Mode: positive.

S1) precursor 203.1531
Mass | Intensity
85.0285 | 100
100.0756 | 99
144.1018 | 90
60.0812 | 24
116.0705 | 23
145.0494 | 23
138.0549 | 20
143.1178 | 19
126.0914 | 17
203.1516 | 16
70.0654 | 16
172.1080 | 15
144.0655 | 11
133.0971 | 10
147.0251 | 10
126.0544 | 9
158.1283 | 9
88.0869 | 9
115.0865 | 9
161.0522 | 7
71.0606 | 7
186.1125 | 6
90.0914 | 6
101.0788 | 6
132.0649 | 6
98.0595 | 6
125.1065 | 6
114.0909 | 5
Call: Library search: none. Formula: undetermined. Fragments with one fitting formula: 144.1018 C7H14NO2+, 125.1065 C7H13N2+, 71.0606 C3H7N2+, 70.0654 C4H8N+, 60.0812 C3H10N+. Possible markers: 70.0654 (proline immonium). Retention 0.3 min.

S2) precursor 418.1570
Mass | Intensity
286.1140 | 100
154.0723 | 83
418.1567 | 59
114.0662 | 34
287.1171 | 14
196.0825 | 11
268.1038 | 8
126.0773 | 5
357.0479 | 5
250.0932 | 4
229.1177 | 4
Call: C15H24N5O9+; most likely C15H23N5O9 as [M+H]+. No structure assigned. (p = 0.77). Retention 0.3 min.
Fragment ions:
  114.0662 = C4H8N3O+
  154.0723 = C5H8N5O+
  196.0825 = C7H10N5O2+
  229.1177 = C10H17N2O4+
  250.0932 = C10H12N5O3+
  286.1140 = C10H16N5O5+
  418.1567 = C15H24N5O9+ (precursor)

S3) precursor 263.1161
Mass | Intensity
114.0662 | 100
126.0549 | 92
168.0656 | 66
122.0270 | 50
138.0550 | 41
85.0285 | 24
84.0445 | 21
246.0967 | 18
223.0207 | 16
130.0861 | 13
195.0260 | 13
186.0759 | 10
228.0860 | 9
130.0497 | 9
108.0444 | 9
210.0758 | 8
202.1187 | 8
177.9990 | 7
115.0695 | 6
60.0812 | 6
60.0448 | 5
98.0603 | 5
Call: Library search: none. Formula: undetermined. Fragments with one fitting formula: 130.0861 C6H12NO2+, 130.0497 C5H8NO3+, 126.0549 C6H8NO2+, 114.0662 C4H8N3O+, 108.0444 C6H6NO+, 98.0603 C5H8NO+, 85.0285 C4H5O2+, 84.0445 C4H6NO+, 60.0812 C3H10N+, 60.0448 C2H6NO+. Possible markers: 85.0285 (the acylcarnitine marker), 84.0445 (glutamate or glutamine fragment). Retention 0.3 min.

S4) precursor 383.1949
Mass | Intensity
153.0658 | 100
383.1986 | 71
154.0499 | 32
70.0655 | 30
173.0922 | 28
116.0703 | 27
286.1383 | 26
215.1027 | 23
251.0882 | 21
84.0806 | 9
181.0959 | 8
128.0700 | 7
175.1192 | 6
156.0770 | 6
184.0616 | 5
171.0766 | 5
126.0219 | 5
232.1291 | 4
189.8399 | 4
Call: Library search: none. Formula: undetermined. Fragments with one fitting formula: 173.0922 C7H13N2O3+, 154.0499 C7H8NO3+, 153.0658 C7H9N2O2+, 116.0703 C5H10NO2+, 84.0806 C5H10N+, 70.0655 C4H8N+. Possible markers: 70.0655 (proline immonium). Retention 0.4 min.

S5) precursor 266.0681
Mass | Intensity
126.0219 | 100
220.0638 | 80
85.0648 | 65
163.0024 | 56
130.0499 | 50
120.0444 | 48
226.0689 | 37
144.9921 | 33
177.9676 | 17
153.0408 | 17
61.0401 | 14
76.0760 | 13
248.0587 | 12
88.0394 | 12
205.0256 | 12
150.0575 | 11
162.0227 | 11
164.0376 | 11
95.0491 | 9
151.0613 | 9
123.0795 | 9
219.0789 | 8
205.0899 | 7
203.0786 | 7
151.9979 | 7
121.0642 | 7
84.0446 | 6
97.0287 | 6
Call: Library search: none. Formula candidates: C12H13ClN3O2+, score 0.23; C9H16NO6S+, score 0.15. Losses from the precursor: H2O to 248.0587, CH2O2 to 220.0638. Fragments with one fitting formula: 130.0499 C5H8NO3+, 97.0287 C5H5O2+, 95.0491 C6H7O+, 88.0394 C3H6NO2+, 85.0648 C5H9O+, 84.0446 C4H6NO+, 76.0760 C3H10NO+. Retention 0.5 min.

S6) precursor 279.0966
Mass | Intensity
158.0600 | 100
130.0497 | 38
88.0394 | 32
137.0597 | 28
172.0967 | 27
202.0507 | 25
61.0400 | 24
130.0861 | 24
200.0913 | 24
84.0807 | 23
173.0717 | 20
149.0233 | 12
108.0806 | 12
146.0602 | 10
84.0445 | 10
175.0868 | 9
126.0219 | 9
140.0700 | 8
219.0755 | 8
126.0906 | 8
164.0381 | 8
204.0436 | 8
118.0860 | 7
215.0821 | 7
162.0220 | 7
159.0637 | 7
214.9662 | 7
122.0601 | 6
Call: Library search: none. Formula candidates: C13H15N2O5+, score 0.40. Fragments with one fitting formula: 172.0967 C8H14NO3+, 130.0861 C6H12NO2+, 130.0497 C5H8NO3+, 122.0601 C7H8NO+, 118.0860 C5H12NO2+, 108.0806 C7H10N+, 88.0394 C3H6NO2+, 84.0807 C5H10N+, 84.0445 C4H6NO+. Possible markers: 84.0807 (lysine or pipecolate immonium). Retention 0.5 min.

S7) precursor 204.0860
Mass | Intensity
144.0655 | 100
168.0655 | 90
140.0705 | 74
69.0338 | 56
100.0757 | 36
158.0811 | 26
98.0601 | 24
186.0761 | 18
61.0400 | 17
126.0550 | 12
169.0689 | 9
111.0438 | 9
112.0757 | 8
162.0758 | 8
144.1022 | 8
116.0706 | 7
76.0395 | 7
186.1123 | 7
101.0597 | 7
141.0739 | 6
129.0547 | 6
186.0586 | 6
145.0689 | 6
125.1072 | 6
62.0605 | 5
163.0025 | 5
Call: C8H14NO5+; most likely C8H13NO5 as [M+H]+. No structure assigned. (p = 0.85). Retention 0.5 min.
Fragment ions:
  62.0605 = C2H8NO+
  69.0338 = C4H5O+
  76.0395 = C2H6NO2+
  98.0601 = C5H8NO+
  100.0757 = C5H10NO+
  101.0597 = C5H9O2+
  111.0438 = C6H7O2+ (loss of C2H7NO3)
  112.0757 = C6H10NO+ (loss of C2H4O4)
  116.0706 = C5H10NO2+ (loss of C3H4O3)
  126.0550 = C6H8NO2+ (loss of C2H6O3)
  129.0547 = C6H9O3+ (loss of C2H5NO2)
  140.0705 = C7H10NO2+ (loss of CH2O2 + H2O)
  144.0655 = C6H10NO3+ (loss of C2H4O2)
  158.0811 = C7H12NO3+ (loss of CH2O2)
  162.0758 = C6H12NO4+ (loss of C2H2O)
  168.0655 = C8H10NO3+ (loss of 2 H2O)
  186.0761 = C8H12NO4+ (loss of H2O)
Candidates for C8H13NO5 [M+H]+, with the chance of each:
  0.10 N2-Acetyl-aminoadipate, CC(=O)NC(CCCC(=O)O)C(=O)O
  0.90 none of these

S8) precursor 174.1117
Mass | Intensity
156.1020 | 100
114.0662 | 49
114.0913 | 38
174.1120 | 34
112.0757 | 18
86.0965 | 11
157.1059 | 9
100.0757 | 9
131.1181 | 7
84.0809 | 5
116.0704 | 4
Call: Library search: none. Formula: undetermined. Losses from the precursor: H2O to 156.1020, C2H4O2 to 114.0913. Fragments with one fitting formula: 156.1020 C8H14NO2+, 114.0913 C6H12NO+, 114.0662 C4H8N3O+, 112.0757 C6H10NO+, 100.0757 C5H10NO+, 86.0965 C5H12N+. Retention 0.5 min.

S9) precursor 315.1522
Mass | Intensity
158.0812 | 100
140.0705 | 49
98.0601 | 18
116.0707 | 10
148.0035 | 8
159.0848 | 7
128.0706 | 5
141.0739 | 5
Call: The ion at 158.0812 would be the monomer if this is a proton-bound dimer. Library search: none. Formula: undetermined. Fragments with one fitting formula: 158.0812 C7H12NO3+, 116.0707 C5H10NO2+, 98.0601 C5H8NO+. Retention 0.5 min.

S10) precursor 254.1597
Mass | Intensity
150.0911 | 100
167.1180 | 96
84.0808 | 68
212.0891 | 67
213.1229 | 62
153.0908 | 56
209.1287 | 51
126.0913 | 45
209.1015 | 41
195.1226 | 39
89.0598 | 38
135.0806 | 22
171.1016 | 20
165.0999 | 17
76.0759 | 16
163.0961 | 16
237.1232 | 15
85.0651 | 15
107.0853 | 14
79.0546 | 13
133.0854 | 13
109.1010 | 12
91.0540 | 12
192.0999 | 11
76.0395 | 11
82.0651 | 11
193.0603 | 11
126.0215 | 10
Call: Best ion formula, uncertain: C10H24NO6+. This spectrum alone may not be enough to confirm it. (p = 0.60). Retention 0.6 min.
Fragment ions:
  79.0546 = C6H7+
  85.0651 = C5H9O+
  89.0598 = C4H9O2+
  91.0540 = C7H7+
  107.0853 = C8H11+
  109.1010 = C8H13+
  133.0854 = C6H13O3+
  135.0806 = C9H11O+
  150.0911 = C9H12NO+
  153.0908 = C9H13O2+
  163.0961 = C7H15O4+ (loss of C3H9NO2)
  171.1016 = C9H15O3+ (loss of CH9NO3)
  195.1226 = C8H19O5+ (loss of C2H5NO)
  209.1015 = C8H17O6+ (loss of C2H7N)

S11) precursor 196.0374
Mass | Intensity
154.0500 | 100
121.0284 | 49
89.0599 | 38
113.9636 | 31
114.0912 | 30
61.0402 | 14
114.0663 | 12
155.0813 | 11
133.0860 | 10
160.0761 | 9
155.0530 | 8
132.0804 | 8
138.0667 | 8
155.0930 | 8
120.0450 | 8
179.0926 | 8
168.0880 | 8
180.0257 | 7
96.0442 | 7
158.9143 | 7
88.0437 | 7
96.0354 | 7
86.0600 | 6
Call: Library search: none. Formula: undetermined. Fragments with one fitting formula: 114.0663 C4H8N3O+, 89.0599 C4H9O2+, 86.0600 C4H8NO+. Possible markers: 89.0599 (polyethylene glycol unit). Retention 0.6 min.

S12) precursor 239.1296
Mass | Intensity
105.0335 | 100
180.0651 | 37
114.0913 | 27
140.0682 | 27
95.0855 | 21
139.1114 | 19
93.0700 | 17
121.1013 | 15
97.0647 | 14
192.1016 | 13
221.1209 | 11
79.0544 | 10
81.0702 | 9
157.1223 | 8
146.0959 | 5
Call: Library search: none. Formula: undetermined. Fragments with one fitting formula: 157.1223 C9H17O2+, 146.0959 C10H12N+, 121.1013 C9H13+, 97.0647 C6H9O+, 95.0855 C7H11+, 93.0700 C7H9+, 81.0702 C6H9+, 79.0544 C6H7+. Retention 0.6 min.

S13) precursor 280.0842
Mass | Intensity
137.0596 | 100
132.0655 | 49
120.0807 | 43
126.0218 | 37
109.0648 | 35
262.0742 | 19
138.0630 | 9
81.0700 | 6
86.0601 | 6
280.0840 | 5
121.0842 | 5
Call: Tentatively the lipid FA 8:2;O2 amide of taurine (C10H17NO6S, [M+H]+). (p = 0.58). Retention 0.7 min.
Fragment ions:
  81.0700 = C6H9+
  86.0601 = C4H8NO+
  109.0648 = C7H9O+
  120.0807 = C8H10N+
  126.0218 = C2H8NO3S+
  132.0655 = C5H10NO3+
  137.0596 = C8H9O2+
  262.0742 = C10H16NO5S+ (loss of H2O)
  280.0840 = C10H18NO6S+ (precursor)

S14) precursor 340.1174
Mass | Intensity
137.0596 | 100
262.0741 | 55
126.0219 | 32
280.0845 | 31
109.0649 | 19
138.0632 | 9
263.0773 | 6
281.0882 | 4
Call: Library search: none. Formula candidates: C11H22N3O7S+, score 0.19. Fragments with one fitting formula: 109.0649 C7H9O+. Retention 0.7 min.

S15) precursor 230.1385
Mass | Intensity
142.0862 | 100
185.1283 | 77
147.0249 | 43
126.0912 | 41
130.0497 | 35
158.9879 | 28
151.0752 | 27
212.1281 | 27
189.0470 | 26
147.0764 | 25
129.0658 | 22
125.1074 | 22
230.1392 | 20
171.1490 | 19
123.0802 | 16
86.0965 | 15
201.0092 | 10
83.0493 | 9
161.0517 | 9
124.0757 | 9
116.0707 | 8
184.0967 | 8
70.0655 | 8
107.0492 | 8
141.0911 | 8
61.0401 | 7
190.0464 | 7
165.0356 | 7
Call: The ion is C11H20NO4+. Retention 0.8 min.

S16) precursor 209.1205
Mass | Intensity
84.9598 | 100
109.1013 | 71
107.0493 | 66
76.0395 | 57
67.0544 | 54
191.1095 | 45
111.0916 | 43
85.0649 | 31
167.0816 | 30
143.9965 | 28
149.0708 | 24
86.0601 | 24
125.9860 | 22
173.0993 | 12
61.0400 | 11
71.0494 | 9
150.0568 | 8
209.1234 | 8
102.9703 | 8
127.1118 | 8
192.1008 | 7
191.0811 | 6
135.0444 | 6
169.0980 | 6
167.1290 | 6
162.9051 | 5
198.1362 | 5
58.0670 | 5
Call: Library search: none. Formula: undetermined. Losses from the precursor: H2O to 191.1095, 2 H2O to 173.0993. Retention 0.8 min.

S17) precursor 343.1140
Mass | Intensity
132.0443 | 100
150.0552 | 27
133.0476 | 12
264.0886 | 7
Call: C14H19N2O8+; most likely C14H15NO8 as [M+NH4]+. No structure assigned. Class: Organooxygen compounds. (p = 0.82). Retention 0.9 min.
Fragment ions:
  132.0443 = C8H6NO+
  150.0552 = C8H8NO2+
Candidates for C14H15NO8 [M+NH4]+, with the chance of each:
  0.15 O=C1Nc2ccccc2C1OC1OC(C(=O)O)C(O)C(O)C1O (in silico)
  0.85 none of these

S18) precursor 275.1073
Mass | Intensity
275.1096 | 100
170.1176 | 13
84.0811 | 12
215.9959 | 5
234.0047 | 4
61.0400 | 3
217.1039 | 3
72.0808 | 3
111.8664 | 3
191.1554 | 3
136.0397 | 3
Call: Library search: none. Formula: undetermined. Fragments with one fitting formula: 170.1176 C9H16NO2+, 84.0811 C5H10N+, 72.0808 C4H10N+. Possible markers: 84.0811 (lysine or pipecolate immonium). Retention 0.9 min.

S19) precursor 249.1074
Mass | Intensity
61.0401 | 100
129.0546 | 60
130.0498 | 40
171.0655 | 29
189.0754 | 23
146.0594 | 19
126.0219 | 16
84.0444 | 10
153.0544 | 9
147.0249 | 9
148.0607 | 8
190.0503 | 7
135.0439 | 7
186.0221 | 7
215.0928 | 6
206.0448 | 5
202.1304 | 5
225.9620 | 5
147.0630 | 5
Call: C9H17N2O6+; most likely C9H16N2O6 as [M+H]+. No structure assigned. (p = 0.71). Retention 1.0 min.
Fragment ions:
  84.0444 = C4H6NO+
  129.0546 = C6H9O3+
  130.0498 = C5H8NO3+
  135.0439 = C8H7O2+
  148.0607 = C5H10NO4+
  153.0544 = C8H9O3+ (loss of CH8N2O3)
  171.0655 = C8H11O4+ (loss of CH6N2O2)
  189.0754 = C8H13O5+ (loss of CH4N2O)

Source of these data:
Species: Rattus norvegicus
Acquired on: Q Exactive
Study design: Rat plasma and urine were profiled by untargeted LC-MS/MS to study gut microbiome metabolites that are cleared by renal organic anion transporters. The runs include plasma and urine samples from rats, blanks, standard mixes, resuspension solvent and wash runs.
Preparation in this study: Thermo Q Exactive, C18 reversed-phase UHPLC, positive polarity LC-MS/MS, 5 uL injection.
Material: urine
Method: C18 RP-UHPLC, Q Exactive, positive mode
Keywords: Urine, Plasma, metabolomics
MassIVE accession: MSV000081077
